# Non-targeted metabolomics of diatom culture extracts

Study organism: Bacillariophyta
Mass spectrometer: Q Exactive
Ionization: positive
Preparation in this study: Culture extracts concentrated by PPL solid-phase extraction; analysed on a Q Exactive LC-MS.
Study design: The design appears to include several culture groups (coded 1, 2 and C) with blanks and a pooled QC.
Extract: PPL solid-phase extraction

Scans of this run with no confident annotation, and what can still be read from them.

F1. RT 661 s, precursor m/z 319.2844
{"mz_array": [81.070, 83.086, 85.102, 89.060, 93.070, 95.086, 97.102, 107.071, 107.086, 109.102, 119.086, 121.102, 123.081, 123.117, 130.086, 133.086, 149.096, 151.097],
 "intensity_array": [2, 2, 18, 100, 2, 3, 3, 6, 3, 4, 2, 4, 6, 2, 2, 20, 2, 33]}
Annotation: Main product ions: 151.097 C6H15O4+, 107.071 C4H11O3+, 85.102 C6H13+. Likely Triethylene Glycol Monododecyl Ether, CCCCCCCCCCCCOCCOCCOCCO or a close isomer (C18H38O4, [M+H]+). Class: Organooxygen compounds. Confidence 0.78.
Candidates for C18H38O4 [M+H]+, with the chance of each: 0.78 Triethylene Glycol Monododecyl Ether, CCCCCCCCCCCCOCCOCCOCCO; 0.22 something else

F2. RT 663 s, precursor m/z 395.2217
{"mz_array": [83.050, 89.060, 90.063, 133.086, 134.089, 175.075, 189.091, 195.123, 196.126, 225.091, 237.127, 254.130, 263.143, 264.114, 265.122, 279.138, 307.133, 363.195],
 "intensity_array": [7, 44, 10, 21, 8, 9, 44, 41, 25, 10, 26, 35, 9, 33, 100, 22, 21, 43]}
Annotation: Precursor loses CH4O to 363.195. Likely formula C25H30O4 ([M+H]+, ion C25H31O4+). Confidence 0.78.

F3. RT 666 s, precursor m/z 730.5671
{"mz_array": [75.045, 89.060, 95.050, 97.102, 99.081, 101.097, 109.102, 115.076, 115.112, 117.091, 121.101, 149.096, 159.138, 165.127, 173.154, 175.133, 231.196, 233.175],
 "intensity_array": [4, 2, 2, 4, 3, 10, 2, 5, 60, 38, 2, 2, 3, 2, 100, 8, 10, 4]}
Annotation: Peaks explained: 173.154 C10H21O2+, 117.091 C6H13O2+, 115.112 C7H15O+, 101.097 C6H13O+. Likely formula C37H76O12 ([M+NH4]+, ion C37H80NO12+). Class: Organooxygen compounds. Confidence 0.90.
Candidates for C37H76O12 [M+NH4]+, with the chance of each: 0.38 CCCCOCC(C)OCC(C)OCC(C)OCC(C)OCC(C)OCC(C)OCC(C)OCC(C)OCC(C)OCC(C)OCC(C)O; 0.13 CCCCOC(C)COC(C)COC(C)COC(C)COC(C)COC(C)COC(C)COC(C)COC(C)COC(C)COC(C)CO; 0.03 CCCCOCCCOCCCOCCCOCCCOCCCOCCCOCCCOCCCOCCCOCCCOCCCO; 0.46 something else

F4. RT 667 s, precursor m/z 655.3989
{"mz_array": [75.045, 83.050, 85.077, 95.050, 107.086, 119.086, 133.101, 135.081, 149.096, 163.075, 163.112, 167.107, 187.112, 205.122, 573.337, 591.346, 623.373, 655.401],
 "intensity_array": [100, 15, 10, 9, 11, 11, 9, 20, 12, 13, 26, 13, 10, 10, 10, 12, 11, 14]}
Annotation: Precursor loses CH4O to 623.373. By mass alone: 163.112 C11H15O+, 119.086 C9H11+, 107.086 C8H11+, 95.050 C6H7O+.

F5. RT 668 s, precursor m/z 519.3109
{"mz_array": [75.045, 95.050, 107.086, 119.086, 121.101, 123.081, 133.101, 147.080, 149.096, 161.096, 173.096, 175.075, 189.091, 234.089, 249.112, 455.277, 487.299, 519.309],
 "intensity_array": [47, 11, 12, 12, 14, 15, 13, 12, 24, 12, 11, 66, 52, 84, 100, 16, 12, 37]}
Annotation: Candidate ion formulas, none certain: C33H43O5+, score 0.70. Assuming C33H43O5+: peaks explained: 249.112 C14H17O4+, 189.091 C12H13O2+, 175.075 C11H11O2+.

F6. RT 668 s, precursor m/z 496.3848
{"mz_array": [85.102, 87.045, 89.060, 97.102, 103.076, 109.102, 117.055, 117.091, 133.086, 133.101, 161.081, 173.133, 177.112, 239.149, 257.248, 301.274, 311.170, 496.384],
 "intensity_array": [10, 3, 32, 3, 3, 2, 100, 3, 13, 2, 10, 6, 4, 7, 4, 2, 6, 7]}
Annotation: Fragments: 161.081 C7H13O4+, 117.055 C5H9O3+, 89.060 C4H9O2+, 85.102 C6H13+. Likely CCCCCCCCCCCCOCCOCCOCCOCCOCCOCC(=O)OC or a close isomer (C25H50O8, [M+NH4]+). Class: Carboxylic acids and derivatives. Confidence 0.73.
Candidates for C25H50O8 [M+NH4]+, with the chance of each: 0.73 CCCCCCCCCCCCOCCOCCOCCOCCOCCOCC(=O)OC; 0.27 something else

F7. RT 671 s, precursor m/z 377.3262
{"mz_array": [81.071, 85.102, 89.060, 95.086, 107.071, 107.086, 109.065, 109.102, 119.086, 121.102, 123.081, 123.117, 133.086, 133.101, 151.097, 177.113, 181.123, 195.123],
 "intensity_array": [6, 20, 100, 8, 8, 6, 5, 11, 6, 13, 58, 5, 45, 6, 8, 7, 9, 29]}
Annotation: Peaks explained: 195.123 C8H19O5+, 109.102 C8H13+, 85.102 C6H13+. Tentatively 2-[2-[2-(2-tridecoxyethoxy)ethoxy]ethoxy]ethanol, CCCCCCCCCCCCCOCCOCCOCCOCCO or a related isomer (C21H44O5, [M+H]+). Confidence 0.58.
Candidates for C21H44O5 [M+H]+, with the chance of each: 0.58 2-[2-[2-(2-tridecoxyethoxy)ethoxy]ethoxy]ethanol, CCCCCCCCCCCCCOCCOCCOCCOCCO; 0.42 something else

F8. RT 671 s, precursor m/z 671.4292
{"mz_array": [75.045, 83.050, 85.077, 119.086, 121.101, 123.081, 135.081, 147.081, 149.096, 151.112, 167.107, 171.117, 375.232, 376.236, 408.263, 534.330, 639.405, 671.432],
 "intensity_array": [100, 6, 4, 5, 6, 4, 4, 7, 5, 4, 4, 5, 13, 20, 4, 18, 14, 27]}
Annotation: By mass alone: 119.086 C9H11+.

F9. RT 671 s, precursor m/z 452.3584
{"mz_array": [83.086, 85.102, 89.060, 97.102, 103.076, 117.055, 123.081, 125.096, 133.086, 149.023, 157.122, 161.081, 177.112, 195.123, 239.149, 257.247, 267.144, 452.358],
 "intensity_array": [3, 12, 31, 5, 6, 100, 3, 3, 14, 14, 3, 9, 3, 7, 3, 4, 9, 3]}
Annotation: Fragment formulas: 117.055 C5H9O3+, 89.060 C4H9O2+, 85.102 C6H13+. Tentatively CCCCCCCCCCCCOCCOCCOCCOCCOCC(=O)OC or a related isomer (C23H46O7, [M+NH4]+). Class: Carboxylic acids and derivatives. Confidence 0.59.
Candidates for C23H46O7 [M+NH4]+, with the chance of each: 0.59 CCCCCCCCCCCCOCCOCCOCCOCCOCC(=O)OC; 0.41 something else

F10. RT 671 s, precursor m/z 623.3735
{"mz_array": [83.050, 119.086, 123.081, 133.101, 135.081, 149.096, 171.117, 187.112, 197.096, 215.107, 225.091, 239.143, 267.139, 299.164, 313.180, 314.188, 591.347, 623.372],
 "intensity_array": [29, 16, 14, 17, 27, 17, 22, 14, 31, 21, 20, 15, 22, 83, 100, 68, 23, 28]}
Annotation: Precursor loses CH4O to 591.347. Candidate ion formulas, none certain: C41H51O5+, score 0.56. Top candidate: [M+H]+ of C41H50O5. Assuming C41H51O5+: main product ions: 313.180 C20H25O3+, 299.164 C19H23O3+, 197.096 C14H13O+.

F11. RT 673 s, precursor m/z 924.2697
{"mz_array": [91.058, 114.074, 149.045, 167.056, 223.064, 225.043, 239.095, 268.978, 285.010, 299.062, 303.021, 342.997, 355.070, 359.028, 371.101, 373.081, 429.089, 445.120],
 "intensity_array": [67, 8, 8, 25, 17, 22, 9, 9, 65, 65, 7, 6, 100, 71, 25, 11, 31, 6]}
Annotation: Likely siloxane background ion. Confidence 0.95.

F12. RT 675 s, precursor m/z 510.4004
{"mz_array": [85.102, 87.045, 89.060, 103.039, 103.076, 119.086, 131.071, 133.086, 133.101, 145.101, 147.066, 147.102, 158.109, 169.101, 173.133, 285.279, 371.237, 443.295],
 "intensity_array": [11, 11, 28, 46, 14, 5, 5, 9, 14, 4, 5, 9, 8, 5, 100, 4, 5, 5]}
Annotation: Likely formula C26H52O8 ([M+NH4]+, ion C26H56NO8+). A better scan would help confirm this. Confidence 0.87.
Candidates for C26H52O8 [M+NH4]+, with the chance of each: 0.42 CCCCCCCCCCCCCOCCOCCOCCOCCOCCOCC(=O)OC; 0.58 something else

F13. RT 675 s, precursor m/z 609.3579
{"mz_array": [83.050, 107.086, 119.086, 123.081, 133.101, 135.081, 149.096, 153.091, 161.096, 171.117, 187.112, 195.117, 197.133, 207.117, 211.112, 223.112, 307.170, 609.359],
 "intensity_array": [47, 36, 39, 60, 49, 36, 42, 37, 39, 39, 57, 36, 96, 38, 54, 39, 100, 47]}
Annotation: Candidate ion formulas, none certain: C40H49O5+, score 0.64. Top candidate: [M+H]+ of C40H48O5. Assuming C40H49O5+: main product ions: 307.170 C21H23O2+, 197.133 C15H17+.

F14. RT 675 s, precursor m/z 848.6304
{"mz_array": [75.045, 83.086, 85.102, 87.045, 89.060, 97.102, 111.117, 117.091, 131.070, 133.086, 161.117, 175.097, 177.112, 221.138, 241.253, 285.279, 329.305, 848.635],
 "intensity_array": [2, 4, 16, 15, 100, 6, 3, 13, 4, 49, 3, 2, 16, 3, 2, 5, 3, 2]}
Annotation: Fragment formulas: 89.060 C4H9O2+, 85.102 C6H13+. Likely formula C42H86O15 ([M+NH4]+, ion C42H90NO15+). Confidence 0.78.
Candidates for C42H86O15 [M+NH4]+, with the chance of each: 0.47 CCCCCCCCCCCCCCOCCOCCOCCOCCOCCOCCOCCOCCOCCOCCOCCOCCOCCOCCO; 0.53 something else

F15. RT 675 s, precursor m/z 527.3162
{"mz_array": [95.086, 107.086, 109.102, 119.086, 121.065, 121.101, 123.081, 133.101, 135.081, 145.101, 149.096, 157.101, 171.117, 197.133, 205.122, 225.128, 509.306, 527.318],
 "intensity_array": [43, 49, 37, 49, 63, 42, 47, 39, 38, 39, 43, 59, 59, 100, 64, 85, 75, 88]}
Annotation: Precursor loses H2O to 509.306. Candidate ion formulas, none certain: C35H43O4+, score 0.88. Assuming C35H43O4+: peaks explained: 509.306 C35H41O3+, 225.128 C16H17O+, 205.122 C13H17O2+, 197.133 C15H17+, 157.101 C12H13+, 121.065 C8H9O+.

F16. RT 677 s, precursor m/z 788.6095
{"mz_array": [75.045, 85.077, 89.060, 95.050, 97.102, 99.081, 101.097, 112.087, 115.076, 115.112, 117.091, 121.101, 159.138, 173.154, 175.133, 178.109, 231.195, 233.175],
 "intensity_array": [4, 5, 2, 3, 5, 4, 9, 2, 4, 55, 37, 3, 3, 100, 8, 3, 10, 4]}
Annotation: Main product ions: 173.154 C10H21O2+, 117.091 C6H13O2+, 115.112 C7H15O+. Likely formula C40H82O13 ([M+NH4]+, ion C40H86NO13+). Class: Organooxygen compounds. Confidence 0.86.
Candidates for C40H82O13 [M+NH4]+, with the chance of each: 0.49 CCCCOCC(C)OCC(C)OCC(C)OCC(C)OCC(C)OCC(C)OCC(C)OCC(C)OCC(C)OCC(C)OCC(C)OCC(C)O; 0.15 CCCCOC(C)COC(C)COC(C)COC(C)COC(C)COC(C)COC(C)COC(C)COC(C)COC(C)COC(C)COC(C)CO; 0.36 something else

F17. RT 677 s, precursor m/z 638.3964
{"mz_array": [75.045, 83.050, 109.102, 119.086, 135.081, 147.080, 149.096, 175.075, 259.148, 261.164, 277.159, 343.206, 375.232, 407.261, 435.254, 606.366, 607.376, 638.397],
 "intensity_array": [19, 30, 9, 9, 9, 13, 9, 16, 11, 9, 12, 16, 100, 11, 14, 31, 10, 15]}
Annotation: By mass alone: 119.086 C9H11+, 109.102 C8H13+.

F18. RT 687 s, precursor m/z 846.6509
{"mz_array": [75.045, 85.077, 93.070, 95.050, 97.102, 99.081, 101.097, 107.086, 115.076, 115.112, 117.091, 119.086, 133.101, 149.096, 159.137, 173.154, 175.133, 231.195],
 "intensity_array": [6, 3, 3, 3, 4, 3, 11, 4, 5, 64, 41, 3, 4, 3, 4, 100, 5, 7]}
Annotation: Main product ions: 173.154 C10H21O2+, 117.091 C6H13O2+, 115.112 C7H15O+. Likely formula C43H88O14 ([M+NH4]+, ion C43H92NO14+). Confidence 0.82.
Candidates for C43H88O14 [M+NH4]+, with the chance of each: 0.17 CCCCOCC(C)OCC(C)OCC(C)OCC(C)OCC(C)OCC(C)OCC(C)OCC(C)OCC(C)OCC(C)OCC(C)OCC(C)OCC(C)O (in silico); 0.09 CCCCOC(C)COC(C)COC(C)COC(C)COC(C)COC(C)COC(C)COC(C)COC(C)COC(C)COC(C)COC(C)COC(C)CO; 0.74 something else

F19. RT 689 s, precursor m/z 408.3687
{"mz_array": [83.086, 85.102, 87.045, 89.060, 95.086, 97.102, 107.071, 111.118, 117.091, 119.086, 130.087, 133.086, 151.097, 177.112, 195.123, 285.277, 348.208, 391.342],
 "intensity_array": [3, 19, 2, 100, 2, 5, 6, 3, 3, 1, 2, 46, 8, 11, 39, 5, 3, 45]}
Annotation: Precursor loses NH3 to 391.342. Fragments: 391.342 C22H47O5+, 195.123 C8H19O5+, 85.102 C6H13+. Tentatively 2-[2-[2-(2-tetradecoxyethoxy)ethoxy]ethoxy]ethanol, CCCCCCCCCCCCCCOCCOCCOCCOCCO or a related isomer (C22H46O5, [M+NH4]+). Class: Organooxygen compounds. Confidence 0.69.
Candidates for C22H46O5 [M+NH4]+, with the chance of each: 0.69 2-[2-[2-(2-tetradecoxyethoxy)ethoxy]ethoxy]ethanol, CCCCCCCCCCCCCCOCCOCCOCCOCCO; 0.31 something else

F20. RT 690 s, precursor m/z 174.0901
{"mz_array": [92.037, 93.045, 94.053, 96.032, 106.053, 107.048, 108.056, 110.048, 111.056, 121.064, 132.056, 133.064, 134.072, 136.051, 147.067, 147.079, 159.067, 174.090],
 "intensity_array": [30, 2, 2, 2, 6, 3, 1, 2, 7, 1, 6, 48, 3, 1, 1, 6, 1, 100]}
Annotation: Precursor loses HCN to 147.079. By mass alone: 134.072 C7H8N3+, 132.056 C7H6N3+.

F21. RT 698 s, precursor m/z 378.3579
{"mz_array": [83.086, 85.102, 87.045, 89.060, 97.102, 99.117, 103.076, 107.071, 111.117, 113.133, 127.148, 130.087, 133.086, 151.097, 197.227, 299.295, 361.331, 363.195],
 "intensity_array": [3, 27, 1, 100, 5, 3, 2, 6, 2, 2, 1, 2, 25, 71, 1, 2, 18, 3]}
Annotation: Precursor loses NH3 to 361.331. Fragment formulas: 151.097 C6H15O4+, 85.102 C6H13+. Tentatively 2-[2-(2-pentadecoxyethoxy)ethoxy]ethanol, CCCCCCCCCCCCCCCOCCOCCOCCO or a related isomer (C21H44O4, [M+NH4]+). Class: Organooxygen compounds. Confidence 0.66.
Candidates for C21H44O4 [M+NH4]+, with the chance of each: 0.66 2-[2-(2-pentadecoxyethoxy)ethoxy]ethanol, CCCCCCCCCCCCCCCOCCOCCOCCO; 0.34 something else

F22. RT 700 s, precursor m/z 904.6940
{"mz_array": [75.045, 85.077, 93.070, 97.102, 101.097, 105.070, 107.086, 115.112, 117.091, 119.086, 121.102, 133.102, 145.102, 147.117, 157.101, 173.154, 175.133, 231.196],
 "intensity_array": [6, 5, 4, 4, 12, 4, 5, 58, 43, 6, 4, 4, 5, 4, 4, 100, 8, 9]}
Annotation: Assigned ions: 173.154 C10H21O2+, 115.112 C7H15O+. Ion formula probably C46H98NO15+. Confidence 0.54.
Candidates for C46H94O15 [M+NH4]+, with the chance of each: 0.18 CCCCOCC(C)OCC(C)OCC(C)OCC(C)OCC(C)OCC(C)OCC(C)OCC(C)OCC(C)OCC(C)OCC(C)OCC(C)OCC(C)OCC(C)O; 0.13 CCCCOC(C)COC(C)COC(C)COC(C)COC(C)COC(C)COC(C)COC(C)COC(C)COC(C)COC(C)COC(C)COC(C)COC(C)CO; 0.69 something else

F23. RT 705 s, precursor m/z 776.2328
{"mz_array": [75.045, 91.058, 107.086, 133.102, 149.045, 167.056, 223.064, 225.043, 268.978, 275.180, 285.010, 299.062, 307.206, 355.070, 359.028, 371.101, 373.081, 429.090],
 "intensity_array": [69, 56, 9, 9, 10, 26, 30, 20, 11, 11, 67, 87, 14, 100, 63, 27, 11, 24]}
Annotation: Likely siloxane background ion. Confidence 0.95.

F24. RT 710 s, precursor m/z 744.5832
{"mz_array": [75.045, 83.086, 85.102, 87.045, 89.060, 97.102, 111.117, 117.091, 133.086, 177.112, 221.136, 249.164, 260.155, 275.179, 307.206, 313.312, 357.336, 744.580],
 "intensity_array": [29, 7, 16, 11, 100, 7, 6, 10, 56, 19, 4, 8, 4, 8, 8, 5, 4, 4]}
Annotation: Ion formula probably C38H82NO12+. This spectrum alone may not be enough to confirm it. Confidence 0.70.

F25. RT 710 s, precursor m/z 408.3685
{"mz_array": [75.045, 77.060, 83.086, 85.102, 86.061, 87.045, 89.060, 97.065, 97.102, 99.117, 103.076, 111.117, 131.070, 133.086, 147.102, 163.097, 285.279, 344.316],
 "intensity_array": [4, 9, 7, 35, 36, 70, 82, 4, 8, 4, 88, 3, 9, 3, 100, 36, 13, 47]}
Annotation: Ion formula probably C22H50NO5+. This spectrum alone may not be enough to confirm it. Confidence 0.74.
